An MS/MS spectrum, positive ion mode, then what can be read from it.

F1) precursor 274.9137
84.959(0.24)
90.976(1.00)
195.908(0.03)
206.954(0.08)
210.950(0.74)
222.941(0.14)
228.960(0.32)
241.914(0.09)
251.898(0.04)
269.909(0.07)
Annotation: Likely inorganic or metal-containing ion. Confidence 0.80. Eluted at 35 s.

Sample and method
Source given for the study: environmental samples
Mass spectrometer: Q Exactive
Method: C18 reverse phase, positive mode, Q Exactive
Extract: solid phase extraction (PPL), methanol
Setting: Amazon rain-forest soil
Material: soil dissolved organic matter
Project: Soil DOM
